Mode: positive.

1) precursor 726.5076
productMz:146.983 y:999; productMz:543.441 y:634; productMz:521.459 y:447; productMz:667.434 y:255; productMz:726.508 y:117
Ion C38H74NNaO8P+, likely [M+Na]+ of C38H74NO8P; structure open. Class: Glycerophospholipids. It comes off at 982 s.
Peak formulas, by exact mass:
- 726.508 C38H74NNaO8P+ (precursor)
- 667.434 C35H65NaO8P+
- 543.441 C33H60NaO4+
- 521.459 C33H61O4+
- 146.983 C2H5NaO4P+

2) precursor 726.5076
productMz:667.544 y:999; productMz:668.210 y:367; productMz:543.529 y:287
Ion formula probably C38H74NNaO8P+. This scan alone may not settle the call. Some main peaks are unassigned, so the spectrum may be mixed. It comes off at 982 s.

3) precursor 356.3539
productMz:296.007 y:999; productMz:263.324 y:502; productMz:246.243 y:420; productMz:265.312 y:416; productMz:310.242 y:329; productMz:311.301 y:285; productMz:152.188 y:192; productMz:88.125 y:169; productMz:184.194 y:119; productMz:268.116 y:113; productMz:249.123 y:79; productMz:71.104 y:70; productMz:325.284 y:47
Composition C22H46NO2+; not identified further. Some main peaks are unassigned, so the spectrum may be mixed. It comes off at 984 s.

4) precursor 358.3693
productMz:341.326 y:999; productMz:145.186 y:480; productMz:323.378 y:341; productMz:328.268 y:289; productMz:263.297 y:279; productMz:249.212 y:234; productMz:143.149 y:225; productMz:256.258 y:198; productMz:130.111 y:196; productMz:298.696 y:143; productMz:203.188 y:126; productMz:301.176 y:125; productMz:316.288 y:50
Ion formula probably C22H48NO2+. Some main peaks are unassigned, so the spectrum may be mixed. It comes off at 987 s.

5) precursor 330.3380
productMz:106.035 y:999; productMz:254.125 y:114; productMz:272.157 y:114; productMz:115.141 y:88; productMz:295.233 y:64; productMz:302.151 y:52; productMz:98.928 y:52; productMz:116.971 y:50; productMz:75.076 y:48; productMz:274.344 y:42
Ion formula probably C20H44NO2+. Some main peaks are unassigned, so the spectrum may be mixed. It comes off at 989 s.

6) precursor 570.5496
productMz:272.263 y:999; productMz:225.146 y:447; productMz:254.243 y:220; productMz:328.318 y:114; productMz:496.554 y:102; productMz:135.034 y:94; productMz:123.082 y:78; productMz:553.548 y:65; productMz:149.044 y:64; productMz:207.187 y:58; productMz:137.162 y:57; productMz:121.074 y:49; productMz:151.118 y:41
Ion formula probably C35H72NO4+. This scan alone may not settle the call. Some main peaks are unassigned, so the spectrum may be mixed. It comes off at 990 s.

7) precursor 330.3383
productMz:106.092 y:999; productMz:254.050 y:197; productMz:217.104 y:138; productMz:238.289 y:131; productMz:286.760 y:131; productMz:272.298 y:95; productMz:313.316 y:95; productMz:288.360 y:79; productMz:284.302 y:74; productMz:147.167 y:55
Ion formula probably C20H44NO2+. Some main peaks are unassigned, so the spectrum may be mixed. It comes off at 999 s.

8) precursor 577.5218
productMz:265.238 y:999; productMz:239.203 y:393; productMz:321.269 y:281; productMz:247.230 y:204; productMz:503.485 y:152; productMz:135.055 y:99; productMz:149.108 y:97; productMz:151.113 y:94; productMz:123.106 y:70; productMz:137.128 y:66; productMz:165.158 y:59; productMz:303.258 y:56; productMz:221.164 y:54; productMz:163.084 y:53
Ion formula probably C37H69O4+. This scan alone may not settle the call. Some main peaks are unassigned, so the spectrum may be mixed. It comes off at 1002 s.

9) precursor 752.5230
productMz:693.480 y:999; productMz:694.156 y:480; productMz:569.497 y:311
Composition C40H76NNaO8P+; not identified further. This scan alone may not settle the call. It comes off at 1004 s.

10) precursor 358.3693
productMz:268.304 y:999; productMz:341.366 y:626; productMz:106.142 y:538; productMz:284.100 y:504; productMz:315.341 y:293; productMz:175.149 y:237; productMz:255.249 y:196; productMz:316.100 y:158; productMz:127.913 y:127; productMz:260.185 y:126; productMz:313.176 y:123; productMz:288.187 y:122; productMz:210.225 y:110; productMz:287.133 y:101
Ion formula probably C22H48NO2+. Some main peaks are unassigned, so the spectrum may be mixed. It comes off at 1005 s.

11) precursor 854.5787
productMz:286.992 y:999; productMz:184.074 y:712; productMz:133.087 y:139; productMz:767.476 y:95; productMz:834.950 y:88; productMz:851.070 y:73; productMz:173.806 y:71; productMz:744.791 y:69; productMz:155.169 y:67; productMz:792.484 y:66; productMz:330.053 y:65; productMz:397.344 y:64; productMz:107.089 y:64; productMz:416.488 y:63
Ion formula probably C43H85NO13P+. It comes off at 1005 s.

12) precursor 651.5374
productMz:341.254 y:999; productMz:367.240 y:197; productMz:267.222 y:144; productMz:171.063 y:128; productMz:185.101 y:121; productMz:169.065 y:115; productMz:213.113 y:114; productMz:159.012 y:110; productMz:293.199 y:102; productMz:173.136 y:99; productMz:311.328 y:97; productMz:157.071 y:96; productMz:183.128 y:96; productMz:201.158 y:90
Ion formula probably C43H71O4+. This scan alone may not settle the call. Some main peaks are unassigned, so the spectrum may be mixed. It comes off at 1006 s.

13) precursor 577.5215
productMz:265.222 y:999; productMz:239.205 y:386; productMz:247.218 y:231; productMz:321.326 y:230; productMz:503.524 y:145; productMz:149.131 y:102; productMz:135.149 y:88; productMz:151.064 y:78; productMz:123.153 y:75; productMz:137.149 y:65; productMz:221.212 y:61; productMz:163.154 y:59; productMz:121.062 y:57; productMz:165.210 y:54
Ion formula probably C37H69O4+. Some main peaks are unassigned, so the spectrum may be mixed. It comes off at 1010 s.

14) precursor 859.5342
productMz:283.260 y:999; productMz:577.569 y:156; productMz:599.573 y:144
Ion formula probably C43H81NaO13P+. This scan alone may not settle the call. Some main peaks are unassigned, so the spectrum may be mixed. It comes off at 1011 s.

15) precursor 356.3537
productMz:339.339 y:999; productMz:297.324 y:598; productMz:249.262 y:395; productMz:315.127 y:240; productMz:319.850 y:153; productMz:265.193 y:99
Composition C22H46NO2+; not identified further. Some main peaks are unassigned, so the spectrum may be mixed. It comes off at 1012 s.

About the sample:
Organism or sample type: Homo sapiens
Mass spectrometer: LTQ Orbitrap Velos
This injection: strain: HEK293T; time: 48 h; material: cells; treatment: viral protein NSP7 plasmid
Data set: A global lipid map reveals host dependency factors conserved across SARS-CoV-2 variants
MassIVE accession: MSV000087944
